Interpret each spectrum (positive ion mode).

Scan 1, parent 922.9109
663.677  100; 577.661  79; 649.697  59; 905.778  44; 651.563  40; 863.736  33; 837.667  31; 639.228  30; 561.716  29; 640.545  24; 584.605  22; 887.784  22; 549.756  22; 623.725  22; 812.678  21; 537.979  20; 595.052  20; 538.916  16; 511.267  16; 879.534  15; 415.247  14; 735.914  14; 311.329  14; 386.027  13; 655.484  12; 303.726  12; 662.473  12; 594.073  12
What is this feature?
Tentative composition C59H120NO5+. This scan alone may not settle the call. Elutes at 4679 s.

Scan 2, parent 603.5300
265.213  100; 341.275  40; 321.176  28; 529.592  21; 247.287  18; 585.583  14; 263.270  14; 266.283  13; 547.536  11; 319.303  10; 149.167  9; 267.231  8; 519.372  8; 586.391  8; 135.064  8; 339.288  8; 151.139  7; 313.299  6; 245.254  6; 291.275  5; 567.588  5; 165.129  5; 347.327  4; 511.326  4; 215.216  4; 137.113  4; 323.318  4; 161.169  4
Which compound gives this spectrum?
The ion is C39H71O4+. This scan alone may not settle the call. Much of the strong signal is not assigned to this ion. Elutes at 4650 s.

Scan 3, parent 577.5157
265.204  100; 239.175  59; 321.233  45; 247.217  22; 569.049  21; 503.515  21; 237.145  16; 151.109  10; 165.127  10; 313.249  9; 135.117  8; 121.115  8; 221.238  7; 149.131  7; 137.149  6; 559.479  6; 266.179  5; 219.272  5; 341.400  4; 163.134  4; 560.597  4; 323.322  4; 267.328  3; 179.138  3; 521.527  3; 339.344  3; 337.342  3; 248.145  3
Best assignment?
The ion is C37H69O4+. This scan alone may not settle the call. Much of the strong signal is not assigned to this ion. Elutes at 4644 s.

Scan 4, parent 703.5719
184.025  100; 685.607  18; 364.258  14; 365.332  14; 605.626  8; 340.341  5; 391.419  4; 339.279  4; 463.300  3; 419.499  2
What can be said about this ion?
Tentative composition C39H80N2O6P+. This scan alone may not settle the call. Elutes at 4657 s.

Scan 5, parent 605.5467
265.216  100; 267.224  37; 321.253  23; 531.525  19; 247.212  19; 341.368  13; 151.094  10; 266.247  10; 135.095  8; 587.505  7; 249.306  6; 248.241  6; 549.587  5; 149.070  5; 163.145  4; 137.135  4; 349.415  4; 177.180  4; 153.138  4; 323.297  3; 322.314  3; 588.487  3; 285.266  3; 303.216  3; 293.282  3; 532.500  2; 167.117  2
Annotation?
Tentative composition C39H73O4+. Elutes at 4642 s.

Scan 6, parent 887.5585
627.564  100 "C40H76NaO3+"; 282.995  69; 605.561  36; 601.566  7; 602.798  5; 645.632  4; 343.254  3; 283.898  3; 269.273  3; 603.566  3; 626.754  3; 583.393  2; 871.169  2; 341.360  2
What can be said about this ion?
Likely formula C45H85O13P ([M+Na]+, ion C45H85NaO13P+). This scan alone may not settle the call. Estimated probability 0.92. Elutes at 4638 s.

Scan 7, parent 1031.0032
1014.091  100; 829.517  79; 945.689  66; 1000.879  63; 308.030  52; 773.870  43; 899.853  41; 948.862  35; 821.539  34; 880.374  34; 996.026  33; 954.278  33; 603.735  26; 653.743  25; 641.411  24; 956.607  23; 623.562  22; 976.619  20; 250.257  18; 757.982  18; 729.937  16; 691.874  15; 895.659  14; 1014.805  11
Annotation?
Tentative composition C67H132NO5+. This scan alone may not settle the call. Much of the strong signal is not assigned to this ion. Elutes at 4647 s.

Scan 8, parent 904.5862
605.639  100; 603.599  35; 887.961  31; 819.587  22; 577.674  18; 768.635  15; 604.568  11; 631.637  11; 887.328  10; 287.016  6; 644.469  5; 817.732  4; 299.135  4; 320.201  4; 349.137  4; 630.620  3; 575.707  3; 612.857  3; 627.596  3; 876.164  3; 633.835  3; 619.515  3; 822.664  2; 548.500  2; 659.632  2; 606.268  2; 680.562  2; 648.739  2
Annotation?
Tentative composition C47H87NO13P+. Elutes at 4654 s.

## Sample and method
Source: Homo sapiens
Acquired on: LTQ Orbitrap Velos
Preparation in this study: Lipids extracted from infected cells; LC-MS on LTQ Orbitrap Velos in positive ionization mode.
Strain: 2B4
Time: 0 h post-infection
Dose: MOI 5
Treatment: icSARS-CoV infection
Material: cells
Method: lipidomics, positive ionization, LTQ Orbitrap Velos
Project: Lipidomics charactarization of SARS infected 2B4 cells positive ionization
